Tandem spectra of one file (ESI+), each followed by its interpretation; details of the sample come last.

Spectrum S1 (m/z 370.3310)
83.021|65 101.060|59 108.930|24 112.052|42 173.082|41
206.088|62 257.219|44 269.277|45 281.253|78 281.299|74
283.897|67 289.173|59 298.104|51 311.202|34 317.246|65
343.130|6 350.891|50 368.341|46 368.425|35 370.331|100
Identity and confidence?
Best ion formula, uncertain: C22H44NO3+. A better scan would help confirm this. Some main peaks are unassigned, so the spectrum may be mixed. Retention time: 362 s.

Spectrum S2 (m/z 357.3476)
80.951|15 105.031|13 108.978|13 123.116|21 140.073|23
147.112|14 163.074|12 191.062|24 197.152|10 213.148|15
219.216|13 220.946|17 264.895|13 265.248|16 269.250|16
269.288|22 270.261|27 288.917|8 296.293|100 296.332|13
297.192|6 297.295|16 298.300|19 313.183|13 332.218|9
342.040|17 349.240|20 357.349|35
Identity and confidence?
Best ion formula, uncertain: C21H45N2O2+. This ion alone may not settle the call. Retention time: 364 s.

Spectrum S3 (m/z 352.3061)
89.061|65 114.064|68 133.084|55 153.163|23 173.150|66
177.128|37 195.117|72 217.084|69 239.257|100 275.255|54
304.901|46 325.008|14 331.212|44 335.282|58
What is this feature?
Ion formula C18H42NO5+; adduct and structure open. A better scan would help confirm this. Some main peaks are unassigned, so the spectrum may be mixed. Retention time: 369 s.

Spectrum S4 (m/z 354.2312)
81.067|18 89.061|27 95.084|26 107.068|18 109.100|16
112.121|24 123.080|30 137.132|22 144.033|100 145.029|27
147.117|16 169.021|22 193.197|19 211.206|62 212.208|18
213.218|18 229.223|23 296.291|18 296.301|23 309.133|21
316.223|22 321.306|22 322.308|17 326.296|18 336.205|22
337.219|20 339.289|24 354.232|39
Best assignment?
Fragments with one fitting formula: 147.117 C11H15+, 89.061 C4H9O2+. Commonly read as 89.061 (polyethylene glycol unit), though other structures fit. Retention time: 374 s.

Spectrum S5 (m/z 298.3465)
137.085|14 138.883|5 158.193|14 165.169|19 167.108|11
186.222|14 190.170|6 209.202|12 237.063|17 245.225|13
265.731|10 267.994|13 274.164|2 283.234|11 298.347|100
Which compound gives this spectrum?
Best ion formula, uncertain: C20H44N+. A better scan would help confirm this. Some main peaks are unassigned, so the spectrum may be mixed. Retention time: 378 s.

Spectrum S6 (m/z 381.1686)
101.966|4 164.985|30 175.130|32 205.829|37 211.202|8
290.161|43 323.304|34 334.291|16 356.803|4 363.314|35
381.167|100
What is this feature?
Best ion formula, uncertain: C21H26NaO5+. This ion alone may not settle the call. Retention time: 379 s.

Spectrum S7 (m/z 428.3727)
97.099|5 111.084|4 111.115|5 123.047|5 125.000|6
126.917|5 137.134|7 140.067|6 145.103|7 208.960|4
227.202|5 [C14H27O2+] 269.118|5 281.180|4 293.070|6 304.894|6
308.201|5 309.277|70 [C20H37O2+] 310.279|25 311.297|5 [C20H39O2+] 311.820|4
367.246|6 372.354|7 395.132|5 395.192|5 409.285|8
411.335|5 426.741|6 428.370|100 [C25H50NO4+ precursor]
Identity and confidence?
Best ion formula, uncertain: C25H50NO4+. Confidence 0.81. Retention time: 387 s.

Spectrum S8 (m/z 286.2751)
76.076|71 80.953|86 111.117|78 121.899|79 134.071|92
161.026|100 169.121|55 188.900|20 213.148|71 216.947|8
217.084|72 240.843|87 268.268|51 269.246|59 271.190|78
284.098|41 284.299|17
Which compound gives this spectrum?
Fragments with one fitting formula: 111.117 C8H15+, 76.076 C3H10NO+. Retention time: 387 s.

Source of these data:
Organism: Homo sapiens
MS platform: maXis
Study design: Skin swabs from healthy volunteers were collected weekly over 9 weeks while beauty product use was stopped, then a set of common products was applied, then normal routines resumed. The study asks how personal care products change skin chemistry and how long their ingredients persist.
Sample: method: C18 positive ESI, maXis Q-TOF; clinical group: healthy; material: skin swab, Arm; time: week 9; treatment: personal products resumed
Project: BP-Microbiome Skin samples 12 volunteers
